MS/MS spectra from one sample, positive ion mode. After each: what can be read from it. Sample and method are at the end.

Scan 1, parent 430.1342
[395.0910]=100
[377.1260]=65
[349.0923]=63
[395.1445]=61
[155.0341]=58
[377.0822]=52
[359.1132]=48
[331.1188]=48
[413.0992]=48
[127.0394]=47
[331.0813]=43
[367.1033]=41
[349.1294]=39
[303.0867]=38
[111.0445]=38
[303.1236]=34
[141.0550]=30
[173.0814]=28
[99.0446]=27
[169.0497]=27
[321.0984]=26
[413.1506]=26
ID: Tentative composition C18H24NO11+. Confidence 0.72. tR 2.4 min.
Fragment ions: m/z 99.0446 C5H7O2+; m/z 111.0445 C6H7O2+; m/z 127.0394 C6H7O3+; m/z 141.0550 C7H9O3+; m/z 155.0341 C7H7O4+; m/z 169.0497 C8H9O4+; m/z 173.0814 C8H13O4+; m/z 303.0867 C16H15O6+; m/z 303.1236 C17H19O5+; m/z 321.0984 C16H17O7+; m/z 331.0813 C17H15O7+ (loss of CH9NO4); m/z 349.0923 C17H17O8+ (loss of CH7NO3); m/z 367.1033 C17H19O9+ (loss of CH5NO2)

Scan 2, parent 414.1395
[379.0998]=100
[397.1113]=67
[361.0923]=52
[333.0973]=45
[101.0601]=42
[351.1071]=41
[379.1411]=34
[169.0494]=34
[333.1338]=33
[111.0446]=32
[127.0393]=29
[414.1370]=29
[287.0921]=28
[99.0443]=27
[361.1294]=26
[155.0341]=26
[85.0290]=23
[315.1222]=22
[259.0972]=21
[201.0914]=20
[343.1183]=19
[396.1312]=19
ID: C18H24NO10+; most likely C18H20O10 as [M+NH4]+. No structure assigned. Confidence 0.94. tR 2.2 min.
Fragment ions: m/z 85.0290 C4H5O2+; m/z 99.0443 C5H7O2+; m/z 101.0601 C5H9O2+; m/z 111.0446 C6H7O2+; m/z 127.0393 C6H7O3+; m/z 155.0341 C7H7O4+; m/z 169.0494 C8H9O4+; m/z 201.0914 C13H13O2+; m/z 259.0972 C15H15O4+; m/z 287.0921 C16H15O5+; m/z 333.0973 C17H17O7+ (loss of CH7NO3); m/z 361.0923 C18H17O8+ (loss of 2 H2O + NH3); m/z 396.1312 C18H22NO9+ (loss of H2O); m/z 414.1370 C18H24NO10+ precursor

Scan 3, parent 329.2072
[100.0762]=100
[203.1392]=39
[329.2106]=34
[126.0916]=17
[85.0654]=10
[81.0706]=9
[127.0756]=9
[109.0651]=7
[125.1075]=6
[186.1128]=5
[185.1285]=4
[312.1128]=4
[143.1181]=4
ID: Tentative composition C16H29N2O5+. Confidence 0.79. tR 2.4 min.
Fragment ions: m/z 81.0706 C6H9+; m/z 85.0654 C5H9O+; m/z 100.0762 C5H10NO+; m/z 109.0651 C7H9O+; m/z 125.1075 C7H13N2+; m/z 126.0916 C7H12NO+; m/z 127.0756 C7H11O2+; m/z 185.1285 C9H17N2O2+; m/z 186.1128 C9H16NO3+; m/z 203.1392 C9H19N2O3+; m/z 329.2106 C16H29N2O5+ precursor

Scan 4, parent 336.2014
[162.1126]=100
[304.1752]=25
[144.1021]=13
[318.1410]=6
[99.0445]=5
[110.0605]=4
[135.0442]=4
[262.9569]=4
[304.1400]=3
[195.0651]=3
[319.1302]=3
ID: C15H30NO7+; most likely C15H29NO7 as [M+H]+. No structure assigned. Confidence 0.71. tR 1.8 min.
Fragment ions: m/z 99.0445 C5H7O2+; m/z 110.0605 C6H8NO+; m/z 135.0442 C8H7O2+; m/z 144.1021 C7H14NO2+; m/z 162.1126 C7H16NO3+

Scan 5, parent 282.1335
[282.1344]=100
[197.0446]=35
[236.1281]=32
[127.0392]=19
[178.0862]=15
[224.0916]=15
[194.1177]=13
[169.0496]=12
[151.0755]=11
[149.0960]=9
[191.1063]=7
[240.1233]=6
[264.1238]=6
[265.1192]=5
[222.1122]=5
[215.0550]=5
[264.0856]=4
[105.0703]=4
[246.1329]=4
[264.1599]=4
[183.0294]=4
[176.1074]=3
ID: Likely CC(=O)CC(C)NC(Cc1ccc(O)c(O)c1)C(=O)O or a close isomer (C14H19NO5, [M+H]+). Confidence 0.71. tR 2.0 min.
Fragment ions: m/z 105.0703 C8H9+; m/z 127.0392 C6H7O3+; m/z 149.0960 C10H13O+; m/z 151.0755 C9H11O2+; m/z 169.0496 C8H9O4+; m/z 176.1074 C11H14NO+; m/z 178.0862 C10H12NO2+; m/z 183.0294 C8H7O5+ (loss of C6H13N); m/z 191.1063 C12H15O2+ (loss of C2H5NO3); m/z 194.1177 C11H16NO2+ (loss of C3H4O3); m/z 197.0446 C9H9O5+ (loss of C5H11N); m/z 222.1122 C12H16NO3+ (loss of C2H4O2); m/z 224.0916 C11H14NO4+ (loss of C3H6O); m/z 236.1281 C13H18NO3+ (loss of CH2O2); m/z 240.1233 C12H18NO4+ (loss of C2H2O); m/z 264.1238 C14H18NO4+ (loss of H2O); m/z 282.1344 C14H20NO5+ precursor

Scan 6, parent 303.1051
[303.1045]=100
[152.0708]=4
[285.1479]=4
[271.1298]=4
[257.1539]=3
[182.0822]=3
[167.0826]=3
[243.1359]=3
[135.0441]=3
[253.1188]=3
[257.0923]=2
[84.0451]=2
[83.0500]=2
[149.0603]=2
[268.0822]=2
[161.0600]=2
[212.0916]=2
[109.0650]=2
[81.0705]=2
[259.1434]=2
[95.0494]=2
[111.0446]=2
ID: Tentative composition C11H20NaO8+. This ion alone may not settle the call. tR 1.8 min.

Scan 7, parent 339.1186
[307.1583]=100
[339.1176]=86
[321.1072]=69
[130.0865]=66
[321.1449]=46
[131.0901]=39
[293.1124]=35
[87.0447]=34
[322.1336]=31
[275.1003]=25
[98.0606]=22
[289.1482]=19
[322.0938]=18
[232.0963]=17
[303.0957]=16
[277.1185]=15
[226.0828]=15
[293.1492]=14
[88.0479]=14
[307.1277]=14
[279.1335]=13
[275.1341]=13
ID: Tentative composition C15H19N2O7+. tR 2.1 min.

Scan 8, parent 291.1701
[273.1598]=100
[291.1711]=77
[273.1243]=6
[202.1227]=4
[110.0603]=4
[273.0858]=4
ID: [M+H]+ of C16H22N2O3; a weak lead is Procaterol, CCC(NC(C)C)C(O)c1ccc(O)c2nc(O)ccc12 or something close to it. Confidence 0.60. tR 2.1 min.
Fragment ions: m/z 110.0603 C6H8NO+; m/z 202.1227 C13H16NO+ (loss of C3H7NO2); m/z 273.1598 C16H21N2O2+ (loss of H2O); m/z 291.1711 C16H23N2O3+ precursor
Structure candidates for C16H22N2O3 [M+H]+, most likely first: Procaterol, CCC(NC(C)C)C(O)c1ccc(O)c2nc(O)ccc12 (0.37); CC1CC23NC4CCN2C(=O)CCC32C(CC(=O)C42)C1O (in silico) (0.03); other (0.60)

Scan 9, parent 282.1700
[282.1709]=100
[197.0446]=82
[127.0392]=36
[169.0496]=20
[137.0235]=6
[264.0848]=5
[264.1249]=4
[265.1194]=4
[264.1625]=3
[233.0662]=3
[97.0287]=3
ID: Ion formula C15H24NO4+; adduct and structure open. tR 2.3 min.

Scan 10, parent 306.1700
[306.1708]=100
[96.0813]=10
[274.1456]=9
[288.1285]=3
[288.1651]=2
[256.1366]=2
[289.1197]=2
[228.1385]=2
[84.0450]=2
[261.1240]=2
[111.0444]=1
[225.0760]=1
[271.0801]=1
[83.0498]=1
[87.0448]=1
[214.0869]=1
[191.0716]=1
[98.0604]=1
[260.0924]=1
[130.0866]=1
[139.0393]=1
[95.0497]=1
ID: C17H24NO4+; most likely C17H23NO4 as [M+H]+. No structure assigned. Confidence 0.86. tR 2.4 min.
Fragment ions: m/z 83.0498 C5H7O+; m/z 84.0450 C4H6NO+; m/z 87.0448 C4H7O2+; m/z 95.0497 C6H7O+; m/z 96.0813 C6H10N+; m/z 98.0604 C5H8NO+; m/z 111.0444 C6H7O2+; m/z 130.0866 C6H12NO2+; m/z 139.0393 C7H7O3+; m/z 191.0716 C11H11O3+; m/z 228.1385 C15H18NO+ (loss of C2H6O3); m/z 274.1456 C16H20NO3+ (loss of CH4O); m/z 306.1708 C17H24NO4+ precursor
Structure candidates for C17H23NO4 [M+H]+, most likely first: COC1CC=C2CCN3CCCC4(O)COC(=O)C=C4C23C1 (0.18); other (0.82)

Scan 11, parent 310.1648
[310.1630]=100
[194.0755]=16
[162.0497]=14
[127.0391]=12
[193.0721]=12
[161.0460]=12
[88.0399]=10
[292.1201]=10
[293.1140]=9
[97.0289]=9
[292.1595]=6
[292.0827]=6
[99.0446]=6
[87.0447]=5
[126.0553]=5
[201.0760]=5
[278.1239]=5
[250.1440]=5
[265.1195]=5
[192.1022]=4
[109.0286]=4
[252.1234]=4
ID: Neutral losses: C2H4O2 to 250.1440. Low-mass fragments fit 127.0391 C6H7O3+, 126.0553 C6H8NO2+, 109.0286 C6H5O2+, 99.0446 C5H7O2+, 97.0289 C5H5O2+, 88.0399 C3H6NO2+, 87.0447 C4H7O2+. No formula scored well. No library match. tR 1.9 min.

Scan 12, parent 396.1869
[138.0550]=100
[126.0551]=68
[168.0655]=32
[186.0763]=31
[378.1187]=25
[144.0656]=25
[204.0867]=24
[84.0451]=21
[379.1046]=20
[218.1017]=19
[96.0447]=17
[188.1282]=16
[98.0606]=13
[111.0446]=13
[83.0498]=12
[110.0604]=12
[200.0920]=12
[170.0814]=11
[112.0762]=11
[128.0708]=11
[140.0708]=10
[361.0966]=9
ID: [M+H]+ of C16H29NO10; a weak lead is COC1OC(C)C(OC2OC(CO)C(O)C(OC)C2NC(C)=O)C(O)C1O or something close to it. Class: Organooxygen compounds. Confidence 0.50. tR 1.9 min.
Fragment ions: m/z 83.0498 C5H7O+; m/z 84.0451 C4H6NO+; m/z 96.0447 C5H6NO+; m/z 98.0606 C5H8NO+; m/z 110.0604 C6H8NO+; m/z 111.0446 C6H7O2+; m/z 112.0762 C6H10NO+; m/z 126.0551 C6H8NO2+; m/z 128.0708 C6H10NO2+; m/z 138.0550 C7H8NO2+; m/z 140.0708 C7H10NO2+; m/z 144.0656 C6H10NO3+; m/z 168.0655 C8H10NO3+; m/z 170.0814 C8H12NO3+; m/z 186.0763 C8H12NO4+; m/z 188.1282 C9H18NO3+; m/z 200.0920 C9H14NO4+; m/z 204.0867 C8H14NO5+

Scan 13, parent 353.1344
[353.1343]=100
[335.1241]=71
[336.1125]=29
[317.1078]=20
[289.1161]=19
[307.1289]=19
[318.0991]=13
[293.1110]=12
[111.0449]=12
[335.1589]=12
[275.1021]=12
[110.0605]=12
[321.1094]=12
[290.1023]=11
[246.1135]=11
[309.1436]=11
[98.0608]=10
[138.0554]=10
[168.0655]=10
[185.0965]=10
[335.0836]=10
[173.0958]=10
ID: Tentative composition C16H21N2O7+. Confidence 0.60. tR 1.8 min.
Fragment ions: m/z 98.0608 C5H8NO+; m/z 110.0605 C6H8NO+; m/z 111.0449 C6H7O2+; m/z 138.0554 C7H8NO2+; m/z 168.0655 C8H10NO3+; m/z 173.0958 C12H13O+; m/z 185.0965 C13H13O+; m/z 246.1135 C14H16NO3+; m/z 289.1161 C12H19NO7+•; m/z 290.1023 C15H16NO5+ (loss of CH5NO2); m/z 307.1289 C15H19N2O5+ (loss of CH2O2); m/z 318.0991 C16H16NO6+ (loss of H2O + NH3); m/z 321.1094 C15H17N2O6+ (loss of CH4O); m/z 335.1241 C16H19N2O6+ (loss of H2O); m/z 353.1343 C16H21N2O7+ precursor

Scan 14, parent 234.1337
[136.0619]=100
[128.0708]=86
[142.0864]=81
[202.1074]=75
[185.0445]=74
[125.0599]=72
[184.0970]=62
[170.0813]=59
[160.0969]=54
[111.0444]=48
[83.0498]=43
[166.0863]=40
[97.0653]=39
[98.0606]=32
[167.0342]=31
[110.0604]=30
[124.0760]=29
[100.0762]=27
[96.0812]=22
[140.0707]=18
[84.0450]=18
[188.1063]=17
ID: Ion formula C10H20NO5+; adduct and structure open. Class: Organooxygen compounds. Confidence 1.00. tR 2.0 min.
Fragment ions: m/z 83.0498 C5H7O+; m/z 84.0450 C4H6NO+; m/z 96.0812 C6H10N+; m/z 97.0653 C6H9O+; m/z 98.0606 C5H8NO+; m/z 100.0762 C5H10NO+; m/z 110.0604 C6H8NO+; m/z 111.0444 C6H7O2+; m/z 124.0760 C7H10NO+; m/z 125.0599 C7H9O2+; m/z 128.0708 C6H10NO2+; m/z 140.0707 C7H10NO2+ (loss of C3H10O3); m/z 142.0864 C7H12NO2+ (loss of C3H8O3); m/z 160.0969 C7H14NO3+ (loss of C3H6O2); m/z 166.0863 C9H12NO2+ (loss of CH8O3); m/z 170.0813 C8H12NO3+ (loss of C2H8O2); m/z 184.0970 C9H14NO3+ (loss of CH6O2); m/z 202.1074 C9H16NO4+ (loss of CH4O)

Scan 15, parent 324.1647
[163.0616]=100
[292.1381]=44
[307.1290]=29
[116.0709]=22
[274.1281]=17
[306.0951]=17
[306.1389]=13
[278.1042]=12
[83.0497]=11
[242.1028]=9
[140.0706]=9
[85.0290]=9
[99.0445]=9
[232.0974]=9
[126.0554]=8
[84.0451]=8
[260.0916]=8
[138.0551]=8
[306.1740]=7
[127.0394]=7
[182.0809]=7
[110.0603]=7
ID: Low-mass fragments fit 138.0551 C7H8NO2+, 127.0394 C6H7O3+, 126.0554 C6H8NO2+, 116.0709 C5H10NO2+, 110.0603 C6H8NO+, 99.0445 C5H7O2+, 85.0290 C4H5O2+, 84.0451 C4H6NO+, 83.0497 C5H7O+. No formula scored well. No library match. tR 1.9 min.

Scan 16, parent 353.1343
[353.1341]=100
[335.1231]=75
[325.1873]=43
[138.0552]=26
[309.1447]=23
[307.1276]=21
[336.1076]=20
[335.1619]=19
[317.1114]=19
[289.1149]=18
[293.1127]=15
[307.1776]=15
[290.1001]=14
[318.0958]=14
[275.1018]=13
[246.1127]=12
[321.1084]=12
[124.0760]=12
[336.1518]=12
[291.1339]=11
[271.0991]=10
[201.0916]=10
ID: Tentative composition C16H21N2O7+. tR 2.2 min.

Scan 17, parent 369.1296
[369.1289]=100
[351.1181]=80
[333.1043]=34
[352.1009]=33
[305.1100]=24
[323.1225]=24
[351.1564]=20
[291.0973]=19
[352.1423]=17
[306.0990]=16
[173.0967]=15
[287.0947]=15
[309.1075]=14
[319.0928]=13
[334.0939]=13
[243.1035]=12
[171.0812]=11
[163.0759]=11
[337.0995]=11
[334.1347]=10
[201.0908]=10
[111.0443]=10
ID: Ion formula C16H21N2O8+; adduct and structure open. tR 1.9 min.

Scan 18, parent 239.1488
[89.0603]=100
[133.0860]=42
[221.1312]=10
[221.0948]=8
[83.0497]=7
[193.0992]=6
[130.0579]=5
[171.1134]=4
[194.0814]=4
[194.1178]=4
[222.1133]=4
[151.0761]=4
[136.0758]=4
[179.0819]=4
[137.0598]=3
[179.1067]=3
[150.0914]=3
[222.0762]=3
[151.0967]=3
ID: Tentative formulas, best first: C10H23O6+, score 0.79. If right, neutral C10H22O6, [M+H]+. Assuming C10H23O6+: assigned ions: 133.0860 C6H13O3+, 89.0603 C4H9O2+, 83.0497 C5H7O+. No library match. tR 2.1 min.

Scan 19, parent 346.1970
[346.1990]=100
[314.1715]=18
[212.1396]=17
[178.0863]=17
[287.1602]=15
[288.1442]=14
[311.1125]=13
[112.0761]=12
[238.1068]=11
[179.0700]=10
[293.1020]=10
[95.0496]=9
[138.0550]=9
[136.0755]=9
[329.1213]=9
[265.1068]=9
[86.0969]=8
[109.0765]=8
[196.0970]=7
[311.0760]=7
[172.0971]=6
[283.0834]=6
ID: Tentative composition C15H28N3O6+. Confidence 0.75. tR 2.1 min.
Fragment ions: m/z 86.0969 C5H12N+; m/z 95.0496 C6H7O+; m/z 109.0765 C6H9N2+; m/z 112.0761 C6H10NO+; m/z 136.0755 C8H10NO+; m/z 138.0550 C7H8NO2+; m/z 172.0971 C8H14NO3+; m/z 178.0863 C10H12NO2+; m/z 179.0700 C10H11O3+; m/z 196.0970 C10H14NO3+; m/z 212.1396 C10H18N3O2+; m/z 287.1602 C13H23N2O5+ (loss of C2H5NO); m/z 288.1442 C13H22NO6+ (loss of C2H6N2); m/z 314.1715 C14H24N3O5+ (loss of CH4O); m/z 346.1990 C15H28N3O6+ precursor

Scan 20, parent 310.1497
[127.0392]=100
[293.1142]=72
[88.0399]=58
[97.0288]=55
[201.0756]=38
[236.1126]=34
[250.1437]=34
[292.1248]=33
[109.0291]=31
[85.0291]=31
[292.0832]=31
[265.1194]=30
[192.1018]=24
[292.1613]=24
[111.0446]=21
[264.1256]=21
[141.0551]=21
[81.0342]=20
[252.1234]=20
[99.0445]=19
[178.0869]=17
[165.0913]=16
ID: Low-mass fragments fit 109.0291 C6H5O2+, 99.0445 C5H7O2+, 97.0288 C5H5O2+, 88.0399 C3H6NO2+, 85.0291 C4H5O2+, 81.0342 C5H5O+. No formula scored well. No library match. tR 2.0 min.

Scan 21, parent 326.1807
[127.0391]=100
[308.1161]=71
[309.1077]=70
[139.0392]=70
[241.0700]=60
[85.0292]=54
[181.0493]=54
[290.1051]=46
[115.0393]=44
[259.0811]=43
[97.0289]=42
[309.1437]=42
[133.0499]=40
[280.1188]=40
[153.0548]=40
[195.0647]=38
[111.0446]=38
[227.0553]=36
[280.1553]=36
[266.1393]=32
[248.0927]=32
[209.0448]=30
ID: Low-mass fragments fit 133.0499 C5H9O4+, 115.0393 C5H7O3+, 111.0446 C6H7O2+, 97.0289 C5H5O2+, 85.0292 C4H5O2+. No formula scored well. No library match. tR 1.9 min.

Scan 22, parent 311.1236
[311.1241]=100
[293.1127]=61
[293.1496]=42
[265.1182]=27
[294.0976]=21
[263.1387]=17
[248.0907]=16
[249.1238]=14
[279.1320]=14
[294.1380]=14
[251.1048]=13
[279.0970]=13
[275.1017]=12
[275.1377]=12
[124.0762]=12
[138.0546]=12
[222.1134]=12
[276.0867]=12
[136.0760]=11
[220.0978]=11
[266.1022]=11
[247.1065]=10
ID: C14H19N2O6+; most likely C14H18N2O6 as [M+H]+. No structure assigned. Confidence 0.83. tR 2.2 min.
Fragment ions: m/z 124.0762 C7H10NO+; m/z 136.0760 C8H10NO+; m/z 138.0546 C7H8NO2+; m/z 220.0978 C12H14NO3+ (loss of C2H5NO3); m/z 222.1134 C12H16NO3+ (loss of C2H3NO3); m/z 249.1238 C13H17N2O3+ (loss of CH2O3); m/z 265.1182 C13H17N2O4+ (loss of CH2O2); m/z 266.1022 C13H16NO5+ (loss of CH3NO); m/z 276.0867 C14H14NO5+ (loss of H2O + NH3); m/z 294.0976 C14H16NO6+ (loss of NH3); m/z 311.1241 C14H19N2O6+ precursor

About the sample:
Source given for the study: environmental samples
Mass spectrometer: Q Exactive
Preparation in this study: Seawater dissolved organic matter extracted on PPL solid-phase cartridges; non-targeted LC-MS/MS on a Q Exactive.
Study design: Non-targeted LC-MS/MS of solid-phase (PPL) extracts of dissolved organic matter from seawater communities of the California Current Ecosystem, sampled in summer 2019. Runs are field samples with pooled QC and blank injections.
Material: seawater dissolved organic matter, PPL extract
Extract: PPL solid-phase extraction
Setting: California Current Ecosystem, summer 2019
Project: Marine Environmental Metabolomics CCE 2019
